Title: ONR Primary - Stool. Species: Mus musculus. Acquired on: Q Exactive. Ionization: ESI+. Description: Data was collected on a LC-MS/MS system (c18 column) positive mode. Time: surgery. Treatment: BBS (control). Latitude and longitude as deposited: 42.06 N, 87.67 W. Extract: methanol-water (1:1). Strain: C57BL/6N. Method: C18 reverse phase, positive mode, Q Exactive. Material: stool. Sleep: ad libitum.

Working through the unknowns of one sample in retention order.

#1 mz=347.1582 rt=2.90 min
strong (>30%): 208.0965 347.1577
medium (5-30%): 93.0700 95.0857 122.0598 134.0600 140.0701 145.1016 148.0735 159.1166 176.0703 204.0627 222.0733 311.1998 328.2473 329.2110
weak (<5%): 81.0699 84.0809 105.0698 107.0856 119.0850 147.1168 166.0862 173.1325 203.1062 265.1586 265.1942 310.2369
Low-mass fragments fit 173.1325 C13H17+, 159.1166 C12H15+, 147.1168 C11H15+, 145.1016 C11H13+, 122.0598 C7H8NO+, 119.0850 C9H11+, 107.0856 C8H11+, 105.0698 C8H9+, 95.0857 C7H11+, 93.0700 C7H9+, 84.0809 C5H10N+, 81.0699 C6H9+. No confident formula. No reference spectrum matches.

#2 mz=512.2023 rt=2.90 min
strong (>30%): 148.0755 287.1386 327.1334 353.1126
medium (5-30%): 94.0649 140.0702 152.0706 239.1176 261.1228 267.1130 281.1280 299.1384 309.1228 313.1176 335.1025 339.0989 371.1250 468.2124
Tentative composition C26H30N3O8+.
Assigned peaks: 94.0649 = C6H8N+; 140.0702 = C7H10NO2+; 148.0755 = C9H10NO+; 152.0706 = C8H10NO2+; 239.1176 = C15H15N2O+; 261.1228 = C14H17N2O3+; 267.1130 = C16H15N2O2+; 281.1280 = C17H17N2O2+; 287.1386 = C16H19N2O3+; 299.1384 = C17H19N2O3+; 309.1228 = C18H17N2O3+; 313.1176 = C17H17N2O4+; 327.1334 = C18H19N2O4+; 335.1025 = C19H15N2O4+; 339.0989 = C18H15N2O5+; 353.1126 = C19H17N2O5+; 371.1250 = C19H19N2O6+; 468.2124 = C25H30N3O6+ loss of CO2

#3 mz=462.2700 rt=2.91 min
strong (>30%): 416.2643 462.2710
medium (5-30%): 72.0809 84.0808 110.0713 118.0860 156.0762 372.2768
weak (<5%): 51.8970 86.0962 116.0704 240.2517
Tentative composition C23H36N5O5+. This ion alone may not settle the call.
Assigned peaks: 72.0809 = C4H10N+; 84.0808 = C5H10N+; 86.0962 = C5H12N+; 110.0713 = C5H8N3+; 116.0704 = C5H10NO2+; 118.0860 = C5H12NO2+; 156.0762 = C6H10N3O2+; 372.2768 = C21H34N5O+ loss of C2H2O4; 416.2643 = C22H34N5O3+ loss of CH2O2; 462.2710 = C23H36N5O5+ precursor
